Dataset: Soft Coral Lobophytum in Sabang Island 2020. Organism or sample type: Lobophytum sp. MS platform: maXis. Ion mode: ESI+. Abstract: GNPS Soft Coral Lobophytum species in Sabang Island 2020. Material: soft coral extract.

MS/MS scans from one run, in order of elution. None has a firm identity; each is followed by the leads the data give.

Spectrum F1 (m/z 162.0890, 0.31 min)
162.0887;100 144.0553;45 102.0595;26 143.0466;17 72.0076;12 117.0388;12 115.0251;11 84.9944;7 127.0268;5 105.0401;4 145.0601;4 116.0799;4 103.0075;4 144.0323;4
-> Unassigned.

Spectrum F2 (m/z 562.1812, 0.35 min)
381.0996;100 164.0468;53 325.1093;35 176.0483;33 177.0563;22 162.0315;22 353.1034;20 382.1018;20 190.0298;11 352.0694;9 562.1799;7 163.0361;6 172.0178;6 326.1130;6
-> Tentative formulas, best first: C28H33N3NaO4S2+ 0.10.

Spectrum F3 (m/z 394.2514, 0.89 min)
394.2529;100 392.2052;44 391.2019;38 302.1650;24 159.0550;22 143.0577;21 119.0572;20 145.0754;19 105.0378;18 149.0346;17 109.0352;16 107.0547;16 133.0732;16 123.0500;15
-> Low-mass fragments fit 159.0550 C9H7N2O+.

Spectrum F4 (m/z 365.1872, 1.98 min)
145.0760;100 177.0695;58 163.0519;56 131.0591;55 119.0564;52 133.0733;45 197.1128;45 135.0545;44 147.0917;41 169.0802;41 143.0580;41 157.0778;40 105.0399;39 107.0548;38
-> Low-mass fragments fit 147.0917 C9H11N2+.

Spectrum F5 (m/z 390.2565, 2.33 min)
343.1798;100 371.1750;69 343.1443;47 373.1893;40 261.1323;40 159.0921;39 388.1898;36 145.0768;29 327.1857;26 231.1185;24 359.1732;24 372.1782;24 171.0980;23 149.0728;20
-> Unassigned.

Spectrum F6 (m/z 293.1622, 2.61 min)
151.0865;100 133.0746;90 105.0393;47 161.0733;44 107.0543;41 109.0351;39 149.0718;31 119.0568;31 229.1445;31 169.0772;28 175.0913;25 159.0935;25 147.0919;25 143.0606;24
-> Low-mass fragments fit 151.0865 C8H11N2O+, 147.0919 C9H11N2+, 143.0606 C9H7N2+.

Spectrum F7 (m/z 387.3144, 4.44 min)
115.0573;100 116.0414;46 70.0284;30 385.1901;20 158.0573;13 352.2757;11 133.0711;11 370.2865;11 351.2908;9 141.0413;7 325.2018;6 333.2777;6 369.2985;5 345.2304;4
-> Precursor loses NH3 to 370.2865, H2O + NH3 to 352.2757. Low-mass fragments fit 70.0284 C3H4NO+.

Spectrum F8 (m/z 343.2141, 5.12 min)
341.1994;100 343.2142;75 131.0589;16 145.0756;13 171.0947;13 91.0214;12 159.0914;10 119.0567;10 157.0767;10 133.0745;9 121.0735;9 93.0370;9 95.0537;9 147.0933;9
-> Unknown.

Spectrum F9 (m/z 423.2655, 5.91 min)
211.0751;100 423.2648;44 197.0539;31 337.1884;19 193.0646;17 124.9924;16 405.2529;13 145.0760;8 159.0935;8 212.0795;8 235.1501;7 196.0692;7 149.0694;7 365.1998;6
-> Unassigned.

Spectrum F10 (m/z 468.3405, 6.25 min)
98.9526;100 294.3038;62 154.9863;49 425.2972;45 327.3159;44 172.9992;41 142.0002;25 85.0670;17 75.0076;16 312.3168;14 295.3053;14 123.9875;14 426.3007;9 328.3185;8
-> Low-mass fragments fit 75.0076 C2H3O3+.

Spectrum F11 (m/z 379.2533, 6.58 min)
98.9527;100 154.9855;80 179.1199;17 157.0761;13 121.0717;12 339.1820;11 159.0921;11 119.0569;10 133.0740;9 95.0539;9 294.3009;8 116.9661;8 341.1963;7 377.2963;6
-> Unknown.

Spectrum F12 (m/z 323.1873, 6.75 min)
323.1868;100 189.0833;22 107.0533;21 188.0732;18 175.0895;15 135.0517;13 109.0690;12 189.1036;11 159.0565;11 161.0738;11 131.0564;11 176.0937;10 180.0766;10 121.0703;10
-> No confident match or formula.

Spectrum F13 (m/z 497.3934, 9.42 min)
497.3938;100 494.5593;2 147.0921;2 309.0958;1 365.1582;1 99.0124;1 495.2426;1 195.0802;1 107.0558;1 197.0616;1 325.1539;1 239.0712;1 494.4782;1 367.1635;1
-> Low-mass fragments fit 147.0921 C9H11N2+.

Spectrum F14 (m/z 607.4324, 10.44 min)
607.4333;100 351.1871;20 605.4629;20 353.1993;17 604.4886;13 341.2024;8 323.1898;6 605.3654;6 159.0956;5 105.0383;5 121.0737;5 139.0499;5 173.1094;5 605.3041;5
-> Low-mass fragments fit 139.0499 C6H7N2O2+.
